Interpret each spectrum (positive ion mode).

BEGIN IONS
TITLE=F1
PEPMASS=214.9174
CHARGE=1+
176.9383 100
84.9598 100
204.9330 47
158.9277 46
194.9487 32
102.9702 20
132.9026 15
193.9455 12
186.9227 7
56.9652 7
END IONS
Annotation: Likely inorganic or metal-containing ion. tR 6.2 min.

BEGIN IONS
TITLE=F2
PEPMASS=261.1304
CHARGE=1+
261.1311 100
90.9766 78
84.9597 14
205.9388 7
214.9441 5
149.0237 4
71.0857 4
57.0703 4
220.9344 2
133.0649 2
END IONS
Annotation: Likely inorganic or metal-containing ion. tR 6.2 min.

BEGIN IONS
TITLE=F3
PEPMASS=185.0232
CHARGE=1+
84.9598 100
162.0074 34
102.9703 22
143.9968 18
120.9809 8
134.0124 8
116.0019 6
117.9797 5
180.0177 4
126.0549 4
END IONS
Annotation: Reads as calcium adduct ion (CaC5H9N2O3+). tR 6.2 min.

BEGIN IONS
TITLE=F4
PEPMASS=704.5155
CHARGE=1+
89.0597 100 C4H9O2+
133.0859 49 C6H13O3+
85.1012 22 C6H13+
71.0858 22 C5H11+
57.0703 17 C4H9+
177.1121 13 C8H17O4+
87.0441 10 C4H7O2+
73.0650 10 C4H9O+
117.0910 8 C6H13O2+
229.2160 6 C14H29O2+
END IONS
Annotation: Tentatively CCCCCCCCCCOCCOCCOCCOCCOCCOCCOCCOCCOCCOCCOCCOCCO or a related isomer (C34H70O13, [M+NH4]+). Likely class: Organooxygen compounds. tR 6.2 min.
Ranked candidates for C34H70O13 [M+NH4]+: CCCCCCCCCCOCCOCCOCCOCCOCCOCCOCCOCCOCCOCCOCCOCCO: 58%; something else: 42%

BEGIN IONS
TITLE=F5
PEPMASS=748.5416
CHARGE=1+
89.0597 100 C4H9O2+
133.0859 45 C6H13O3+
71.0858 22 C5H11+
85.1013 21 C6H13+
57.0703 16 C4H9+
177.1125 14 C8H17O4+
87.0440 13 C4H7O2+
117.0909 10 C6H13O2+
73.0650 9 C4H9O+
229.2161 3
END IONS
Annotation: Tentatively CCCCCCCCCCOCCOCCOCCOCCOCCOCCOCCOCCOCCOCCOCCOCCOCCO or a related isomer (C36H74O14, [M+NH4]+). Likely class: Organooxygen compounds. tR 6.2 min.
Ranked candidates for C36H74O14 [M+NH4]+: CCCCCCCCCCOCCOCCOCCOCCOCCOCCOCCOCCOCCOCCOCCOCCOCCO: 61%; something else: 39%

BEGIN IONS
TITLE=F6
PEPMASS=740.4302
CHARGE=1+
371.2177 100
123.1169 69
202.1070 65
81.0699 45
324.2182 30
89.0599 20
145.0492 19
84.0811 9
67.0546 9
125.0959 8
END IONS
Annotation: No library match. Formula: undetermined. By mass alone: 125.0959 C8H13O+, 123.1169 C9H15+, 89.0599 C4H9O2+, 84.0811 C5H10N+, 81.0699 C6H9+, 67.0546 C5H7+. Commonly read as 89.0599 (polyethylene glycol unit), though other structures fit. tR 6.2 min.

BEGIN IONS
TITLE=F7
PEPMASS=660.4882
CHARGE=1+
89.0597 100 C4H9O2+
133.0859 49 C6H13O3+
85.1013 26 C6H13+
71.0858 22 C5H11+
57.0703 19 C4H9+
177.1121 15 C8H17O4+
117.0910 10 C6H13O2+
87.0442 9 C4H7O2+
73.0650 9 C4H9O+
447.3448 5
END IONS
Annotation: Tentatively CCCCCCCCCCOCCOCCOCCOCCOCCOCCOCCOCCOCCOCCOCCO or a related isomer (C32H66O12, [M+NH4]+). Likely class: Organooxygen compounds. tR 6.2 min.
Ranked candidates for C32H66O12 [M+NH4]+: CCCCCCCCCCOCCOCCOCCOCCOCCOCCOCCOCCOCCOCCOCCO: 61%; something else: 39%

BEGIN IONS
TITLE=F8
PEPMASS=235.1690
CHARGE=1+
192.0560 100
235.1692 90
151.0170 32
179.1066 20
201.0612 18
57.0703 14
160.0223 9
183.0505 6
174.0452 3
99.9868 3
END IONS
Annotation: The ion is C15H23O2+. This scan alone may not settle the call. Some main peaks are unassigned, so the spectrum may be mixed. tR 6.2 min.

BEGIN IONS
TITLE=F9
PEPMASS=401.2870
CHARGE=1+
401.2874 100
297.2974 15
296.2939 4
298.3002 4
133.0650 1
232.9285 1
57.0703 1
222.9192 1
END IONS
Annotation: Ion formula probably C20H42NaO6+. This ion alone may not settle the call. tR 6.2 min.

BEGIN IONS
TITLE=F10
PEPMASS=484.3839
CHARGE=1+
89.0597 100 C4H9O2+
133.0859 50 C6H13O3+
85.1013 26 C6H13+
71.0858 22 C5H11+
57.0703 21 C4H9+
177.1121 13 C8H17O4+
467.3573 9 C24H51O8+ (loss of NH3)
229.2159 8 C14H29O2+
327.2006 6 C14H31O8+
73.0651 6 C4H9O+
END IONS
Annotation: Tentatively CCCCCCCCCCOCCOCCOCCOCCOCCOCCOCCO or a related isomer (C24H50O8, [M+NH4]+). Likely class: Organooxygen compounds. tR 6.3 min.
Ranked candidates for C24H50O8 [M+NH4]+: CCCCCCCCCCOCCOCCOCCOCCOCCOCCOCCO: 68%; something else: 32%

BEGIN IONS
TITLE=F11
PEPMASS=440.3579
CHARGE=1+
89.0597 100 C4H9O2+
133.0859 45 C6H13O3+
71.0858 24 C5H11+
85.1012 23 C6H13+
57.0703 21 C4H9+
371.1948 19
423.3315 14 C22H47O7+ (loss of NH3)
283.1752 13 C12H27O7+
177.1122 12 C8H17O4+
229.2163 6 C14H29O2+
END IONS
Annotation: Tentatively CCCCCCCCCCOCCOCCOCCOCCOCCOCCO or a related isomer (C22H46O7, [M+NH4]+). Likely class: Organooxygen compounds. tR 6.3 min.
Ranked candidates for C22H46O7 [M+NH4]+: CCCCCCCCCCOCCOCCOCCOCCOCCOCCO: 63%; CC(C)CCCCCCCOCCOCCOCCOCCOCCOCCO: 6%; something else: 31%

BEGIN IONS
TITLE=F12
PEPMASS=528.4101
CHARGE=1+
89.0597 100 C4H9O2+
133.0858 54 C6H13O3+
119.0856 42 C9H11+
71.0857 26 C5H11+
85.1012 26 C6H13+
57.0704 19 C4H9+
401.1665 16
177.1121 15 C8H17O4+
419.1780 13
117.0915 5 C6H13O2+
END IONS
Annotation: Tentatively CCCCCCCCCCOCCOCCOCCOCCOCCOCCOCCOCCO or a related isomer (C26H54O9, [M+NH4]+). Likely class: Organooxygen compounds. tR 6.3 min.
Ranked candidates for C26H54O9 [M+NH4]+: CCCCCCCCCCOCCOCCOCCOCCOCCOCCOCCOCCO: 69%; something else: 31%

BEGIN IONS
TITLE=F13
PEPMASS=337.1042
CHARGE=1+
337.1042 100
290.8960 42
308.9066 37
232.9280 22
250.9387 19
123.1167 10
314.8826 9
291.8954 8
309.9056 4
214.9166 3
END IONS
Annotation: The ion is C18H18NaO5+. This ion alone may not settle the call. Some main peaks are unassigned, so the spectrum may be mixed. tR 6.3 min.

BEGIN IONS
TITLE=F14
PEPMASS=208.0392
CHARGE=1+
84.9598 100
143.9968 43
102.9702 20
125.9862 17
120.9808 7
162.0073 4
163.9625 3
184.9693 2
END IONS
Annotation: Reads as calcium adduct ion (CaC7H10N3O2+). tR 6.3 min.

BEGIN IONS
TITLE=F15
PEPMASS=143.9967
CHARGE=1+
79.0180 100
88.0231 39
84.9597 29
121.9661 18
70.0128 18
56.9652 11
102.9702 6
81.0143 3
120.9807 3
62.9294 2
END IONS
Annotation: Likely inorganic or metal-containing ion. This scan alone may not settle the call. tR 6.3 min.

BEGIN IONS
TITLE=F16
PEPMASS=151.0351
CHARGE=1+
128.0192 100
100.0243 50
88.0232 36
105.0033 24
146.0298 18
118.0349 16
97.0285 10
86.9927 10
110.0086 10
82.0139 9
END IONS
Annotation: Reads as magnesium adduct ion (MgC5H7N2O2+). This scan alone may not settle the call. tR 6.3 min.

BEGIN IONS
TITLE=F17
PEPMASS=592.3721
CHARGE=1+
89.0597 100 C4H9O2+
133.0861 47 C6H13O3+
71.0858 22 C5H11+
495.3882 22 C26H55O8+ (loss of H3NO3S)
85.1012 13 C6H13+
177.1119 12 C8H17O4+
57.0703 11 C4H9+
155.0993 7
283.1732 7 C16H27O2S+
73.0652 6 C4H9O+
END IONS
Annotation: Tentatively CCCCCCCCCCCCOCCOCCOCCOCCOCCOCCOCCOS(=O)(=O)O or a related isomer (C26H54O11S, [M+NH4]+). Likely class: Organic sulfuric acids and derivatives. tR 6.3 min.
Ranked candidates for C26H54O11S [M+NH4]+: CCCCCCCCCCCCOCCOCCOCCOCCOCCOCCOCCOS(=O)(=O)O: 62%; something else: 38%

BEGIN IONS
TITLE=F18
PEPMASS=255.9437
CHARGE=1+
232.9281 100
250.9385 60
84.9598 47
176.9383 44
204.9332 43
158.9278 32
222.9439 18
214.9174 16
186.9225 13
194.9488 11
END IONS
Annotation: Likely inorganic or metal-containing ion. tR 6.4 min.

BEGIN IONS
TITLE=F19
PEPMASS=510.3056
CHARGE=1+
123.1168 100 C9H15+
56.0500 51 C3H6N+
81.0700 26 C6H9+
138.1276 21 C9H16N+
195.1380 10 C12H19O2+
310.2005 8 C17H28NO4+
270.1700 6 C14H24NO4+
95.0855 5 C7H11+
256.1544 5 C13H22NO4+
241.1440 4 C13H21O4+
END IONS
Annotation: Ion formula probably C27H44NO8+. tR 6.4 min.

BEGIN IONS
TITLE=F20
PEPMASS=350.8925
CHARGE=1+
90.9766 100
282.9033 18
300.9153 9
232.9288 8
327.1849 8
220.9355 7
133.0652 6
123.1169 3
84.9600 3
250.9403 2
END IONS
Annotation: Likely inorganic or metal-containing ion. tR 6.4 min.

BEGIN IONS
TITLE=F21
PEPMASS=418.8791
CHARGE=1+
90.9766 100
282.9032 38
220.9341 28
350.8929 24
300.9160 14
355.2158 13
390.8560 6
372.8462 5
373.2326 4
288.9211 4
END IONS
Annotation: Likely inorganic or metal-containing ion. tR 6.4 min.

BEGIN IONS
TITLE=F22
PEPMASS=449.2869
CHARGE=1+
449.2877 100 C24H42NaO6+ precursor
133.0647 50 C9H9O+
81.0701 4 C6H9+
123.1168 3 C9H15+
388.1480 3
407.1758 3
400.8049 3
189.7751 2
95.0854 2 C7H11+
197.7873 2
END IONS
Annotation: [M+Na]+ of C24H42O6; best candidate, uncertain: CC(C)(C)CC(C)(C)c1ccc(OCCOCCOCCOCCOCCO)cc1. This ion alone may not settle the call. tR 6.4 min.

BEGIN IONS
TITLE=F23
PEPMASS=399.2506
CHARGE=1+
199.0730 100 C6H16O5P+
57.0704 73 C4H9+
101.0961 47 C6H13O+
299.1611 36 C12H28O6P+
83.0857 33 C6H11+
55.0547 29 C4H7+
143.0105 16 C2H8O5P+
98.9842 15 H4O4P+
59.0496 7 C3H7O+
124.9999 6 C2H6O4P+
END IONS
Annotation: [M+H]+ of C18H39O7P; best candidate, uncertain: Tri(butoxyethyl)phosphate, CCCCOCCOP(=O)(OCCOCCCC)OCCOCCCC. Likely class: Organic phosphoric acids and derivatives. tR 6.4 min.
Ranked candidates for C18H39O7P [M+H]+: Tri(butoxyethyl)phosphate, CCCCOCCOP(=O)(OCCOCCCC)OCCOCCCC: 58%; something else: 42%

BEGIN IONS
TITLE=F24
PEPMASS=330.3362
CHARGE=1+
330.3365 100 C20H44NO2+ precursor
90.9767 11
88.0756 7
106.0866 6
220.9347 6
312.3258 5 C20H42NO+ (loss of H2O)
57.0703 4 C4H9+
84.9596 2
102.0914 2
116.0702 2
END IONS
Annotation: The ion is C20H44NO2+. tR 6.5 min.

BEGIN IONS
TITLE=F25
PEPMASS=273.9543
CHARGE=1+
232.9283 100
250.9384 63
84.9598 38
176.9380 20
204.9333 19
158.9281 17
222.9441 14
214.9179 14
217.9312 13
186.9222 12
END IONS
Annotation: Likely inorganic or metal-containing ion. tR 6.5 min.

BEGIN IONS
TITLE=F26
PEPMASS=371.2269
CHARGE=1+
89.0598 100 C4H9O2+
119.0856 65 C9H11+
133.0859 51 C6H13O3+
129.0547 14 C6H9O3+
95.0855 12 C7H11+
302.8858 6
123.1171 6 C9H15+
147.0653 5 C6H11O4+
81.0700 5 C6H9+
135.0806 4 C9H11O+
END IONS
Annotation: [M+H]+ of C16H34O9; best candidate, uncertain: Octaethylene glycol, OCCOCCOCCOCCOCCOCCOCCOCCO. This scan alone may not settle the call. tR 6.5 min.
Ranked candidates for C16H34O9 [M+H]+: Octaethylene glycol, OCCOCCOCCOCCOCCOCCOCCOCCO: 69%; something else: 31%

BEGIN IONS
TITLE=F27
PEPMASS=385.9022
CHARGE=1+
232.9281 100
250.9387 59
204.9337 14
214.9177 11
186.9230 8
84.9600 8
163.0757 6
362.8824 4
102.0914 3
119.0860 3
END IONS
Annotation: Likely inorganic or metal-containing ion. tR 6.5 min.

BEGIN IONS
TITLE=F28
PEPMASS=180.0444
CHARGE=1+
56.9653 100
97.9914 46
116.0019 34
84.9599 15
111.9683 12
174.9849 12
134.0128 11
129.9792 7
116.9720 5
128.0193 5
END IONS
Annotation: Reads as calcium adduct ion (CaC6H10N3O+). tR 6.5 min.

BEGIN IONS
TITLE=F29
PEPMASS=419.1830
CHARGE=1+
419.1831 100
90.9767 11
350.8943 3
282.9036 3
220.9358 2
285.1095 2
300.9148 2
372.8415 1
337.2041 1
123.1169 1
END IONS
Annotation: The ion is C24H28NaO5+. This ion alone may not settle the call. tR 6.5 min.

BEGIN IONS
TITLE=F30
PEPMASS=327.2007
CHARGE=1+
89.0598 100 C4H9O2+ (*CCOCCO)
171.0140 67 C3H7O8+
133.0860 46 C6H13O3+ (*CCOCCOCCO)
237.0963 35
303.1808 27
155.0186 16 C3H7O7+
153.0033 14 C3H5O7+
95.0159 12
172.0139 11
304.1810 7
END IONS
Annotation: [M+H]+ of C14H30O8, probably heptaethylene glycol, OCCOCCOCCOCCOCCOCCOCCO. tR 6.5 min.
Ranked candidates for C14H30O8 [M+H]+: heptaethylene glycol, OCCOCCOCCOCCOCCOCCOCCO: 77%; something else: 23%

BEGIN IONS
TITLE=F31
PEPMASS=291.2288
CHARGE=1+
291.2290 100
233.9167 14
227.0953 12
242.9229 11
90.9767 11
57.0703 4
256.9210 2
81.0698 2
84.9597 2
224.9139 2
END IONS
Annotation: The ion is C17H32NaO2+. This ion alone may not settle the call. tR 6.5 min.

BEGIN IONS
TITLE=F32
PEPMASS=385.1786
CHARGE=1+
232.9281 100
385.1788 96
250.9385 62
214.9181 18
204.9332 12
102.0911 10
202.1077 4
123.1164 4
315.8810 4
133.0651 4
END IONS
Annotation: Ion formula probably C21H30KO4+. This scan alone may not settle the call. Some main peaks are unassigned, so the spectrum may be mixed. tR 6.6 min.

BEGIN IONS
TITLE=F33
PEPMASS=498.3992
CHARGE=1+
89.0598 100 C4H9O2+
133.0860 56 C6H13O3+
57.0703 26 C4H9+
71.0858 24 C5H11+
85.1013 22 C6H13+
177.1123 12 C8H17O4+
481.3713 9
90.9766 9
123.1167 5 C9H15+
391.7458 5
END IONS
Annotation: Tentatively CCCCCCCCCCCOCCOCCOCCOCCOCCOCCOCCO or a related isomer (C25H52O8, [M+NH4]+). Likely class: Organooxygen compounds. tR 6.6 min.
Ranked candidates for C25H52O8 [M+NH4]+: CCCCCCCCCCCOCCOCCOCCOCCOCCOCCOCCO: 68%; something else: 32%

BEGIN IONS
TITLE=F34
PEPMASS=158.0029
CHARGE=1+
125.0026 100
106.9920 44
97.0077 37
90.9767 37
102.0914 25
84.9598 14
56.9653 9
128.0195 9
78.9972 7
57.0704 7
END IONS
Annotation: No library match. Formula: undetermined. tR 6.6 min.

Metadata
Instrument: Q Exactive
Study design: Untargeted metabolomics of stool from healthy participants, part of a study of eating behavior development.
Method: C18 RP-UHPLC, Q Exactive, positive mode
Run type: blank
Study: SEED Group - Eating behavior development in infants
Tags: Metabolomics
